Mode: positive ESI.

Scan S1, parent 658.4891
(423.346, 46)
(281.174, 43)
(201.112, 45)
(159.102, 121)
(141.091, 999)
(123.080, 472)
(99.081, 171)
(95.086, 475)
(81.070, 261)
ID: Ion formula probably C36H68NO9+. Observed at 555 s.
Peaks: 423.346: C26H47O4+ | 281.174: C16H25O4+ | 201.112: C10H17O4+ | 159.102: C8H15O3+ | 141.091: C8H13O2+ | 123.080: C8H11O+ | 99.081: C6H11O+ | 95.086: C7H11+ | 81.070: C6H9+

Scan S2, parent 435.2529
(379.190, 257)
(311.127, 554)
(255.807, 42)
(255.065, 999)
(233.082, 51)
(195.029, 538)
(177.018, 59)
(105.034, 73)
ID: Ion C28H35O4+, likely [M+H]+ of C28H34O4; structure open. Class: Benzene and substituted derivatives. Observed at 582 s.
Peaks: 379.190: C24H27O4+ loss of C4H8 | 311.127: C19H19O4+ | 255.065: C15H11O4+ | 233.082: C13H13O4+ | 177.018: C9H5O4+ | 105.034: C7H5O+

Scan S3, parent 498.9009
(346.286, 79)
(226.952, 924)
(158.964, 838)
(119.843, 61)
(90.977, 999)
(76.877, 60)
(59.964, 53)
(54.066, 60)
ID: Likely salt cluster ion: C7H3O10F6Na6+. Observed at 597 s.

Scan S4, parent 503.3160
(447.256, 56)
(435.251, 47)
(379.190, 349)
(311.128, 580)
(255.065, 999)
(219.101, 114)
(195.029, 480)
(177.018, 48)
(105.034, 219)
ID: Ion formula probably C33H43O4+. Observed at 560 s.
Peaks: 379.190: C24H27O4+ | 311.128: C19H19O4+ | 255.065: C15H11O4+ | 219.101: C13H15O3+ | 177.018: C9H5O4+ | 105.034: C7H5O+

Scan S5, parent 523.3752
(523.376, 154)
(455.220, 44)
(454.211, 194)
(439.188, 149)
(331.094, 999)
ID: Ion formula probably C32H52NaO4+. A better scan would help confirm this. Much of the strong signal is not assigned to this ion. Observed at 549 s.

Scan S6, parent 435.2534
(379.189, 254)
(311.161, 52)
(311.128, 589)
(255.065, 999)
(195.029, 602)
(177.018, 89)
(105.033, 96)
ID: Ion C28H35O4+, likely [M+H]+ of C28H34O4; structure open. Class: Benzene and substituted derivatives. Observed at 560 s.
Peaks: 379.189: C24H27O4+ loss of C4H8 | 311.128: C19H19O4+ | 255.065: C15H11O4+ | 177.018: C9H5O4+ | 105.033: C7H5O+

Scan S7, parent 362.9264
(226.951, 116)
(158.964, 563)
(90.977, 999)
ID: Likely salt cluster ion: C5H5O10Na6+. Observed at 576 s.

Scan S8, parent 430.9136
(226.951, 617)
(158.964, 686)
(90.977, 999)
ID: Likely salt cluster ion: C6H6O12Na7+. Observed at 596 s.

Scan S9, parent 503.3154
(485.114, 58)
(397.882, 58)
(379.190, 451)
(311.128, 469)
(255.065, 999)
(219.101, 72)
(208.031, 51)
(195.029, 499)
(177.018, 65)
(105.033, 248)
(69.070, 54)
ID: Ion formula probably C33H43O4+. Observed at 582 s.
Peaks: 379.190: C24H27O4+ | 311.128: C19H19O4+ | 255.065: C15H11O4+ | 219.101: C13H15O3+ | 177.018: C9H5O4+ | 105.033: C7H5O+ | 69.070: C5H9+

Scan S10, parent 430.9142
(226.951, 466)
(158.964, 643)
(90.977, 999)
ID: Likely salt cluster ion: C6H6O12Na7+. Observed at 552 s.

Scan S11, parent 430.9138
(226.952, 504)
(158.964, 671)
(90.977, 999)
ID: Likely salt cluster ion: C6H6O12Na7+. Observed at 574 s.

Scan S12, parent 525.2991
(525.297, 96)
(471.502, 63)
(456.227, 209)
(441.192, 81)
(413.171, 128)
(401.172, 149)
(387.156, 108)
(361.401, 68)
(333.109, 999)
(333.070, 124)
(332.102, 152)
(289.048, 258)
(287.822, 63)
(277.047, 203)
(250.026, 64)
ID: Ion C33H42NaO4+, likely [M+Na]+ of C33H42O4; structure open. Observed at 559 s.
Peaks: 525.297: C33H42NaO4+ (precursor) | 456.227: C28H33NaO4+• | 401.172: C24H26NaO4+ | 387.156: C23H24NaO4+ | 333.109: C19H18NaO4+ | 332.102: C19H17NaO4+• | 289.048: C16H10NaO4+ | 277.047: C15H10NaO4+

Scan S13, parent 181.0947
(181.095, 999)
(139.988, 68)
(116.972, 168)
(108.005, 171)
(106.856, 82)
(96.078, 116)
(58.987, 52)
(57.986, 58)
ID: Ion formula probably C7H14N2NaO2+. Observed at 575 s.

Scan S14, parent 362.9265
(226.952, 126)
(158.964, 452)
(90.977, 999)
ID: Likely salt cluster ion: C5H5O10Na6+. Observed at 553 s.

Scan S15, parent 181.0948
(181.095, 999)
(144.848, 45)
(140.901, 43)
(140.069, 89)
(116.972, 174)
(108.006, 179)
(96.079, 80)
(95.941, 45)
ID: Ion C7H14N2NaO2+, likely [M+Na]+ of C7H14N2O2; structure open. Observed at 553 s.
Peaks: 181.095: C7H14N2NaO2+ (precursor) | 140.069: C5H11NNaO2+ loss of C2H3N | 108.006: C3H3NNaO2+ loss of C4H11N | 96.079: C4H11NNa+ loss of C3H3NO2

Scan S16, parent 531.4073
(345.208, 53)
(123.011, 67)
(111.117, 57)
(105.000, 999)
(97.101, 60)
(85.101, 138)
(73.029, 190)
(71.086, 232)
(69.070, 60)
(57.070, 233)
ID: [M+H]+ of C30H58O5S; probably CCCCCCCCCCCCOC(=O)CCSCCC(=O)OCCCCCCC(O)CCCCC or a near isomer. Class: Carboxylic acids and derivatives. Observed at 585 s.
Candidates for C30H58O5S [M+H]+, with the chance of each: Didodecyl 3,3'-sulphinylbispropionate, CCCCCCCCCCCCOC(=O)CC[S+]([O-])CCC(=O)OCCCCCCCCCCCC 30% | CCCCCCCCCCCCOC(=O)CCSCCC(=O)OCCCCCCC(O)CCCCC 5% | CCCCCCCCCCCCOC(=O)CCSCC(O)C(=O)OCCCCCCCCCCCC 4% | CC(C)CCCCCCCCCOC(=O)CC[S+]([O-])CCC(=O)OCCCCCCCCCC(C)C (in silico) 3% | CCCCCCCCCCCCOC(=O)CCSCCC(=O)OCCCCCCCCCCCCO (in silico) 3% | none of these 55%
Peaks: 123.011: C3H7O3S+ | 111.117: C8H15+ | 105.000: C3H5O2S+ | 97.101: C7H13+ | 85.101: C6H13+ | 73.029: C3H5O2+ | 71.086: C5H11+ | 69.070: C5H9+ | 57.070: C4H9+

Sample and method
Source given for the study: environmental samples
Instrument: Q Exactive
Run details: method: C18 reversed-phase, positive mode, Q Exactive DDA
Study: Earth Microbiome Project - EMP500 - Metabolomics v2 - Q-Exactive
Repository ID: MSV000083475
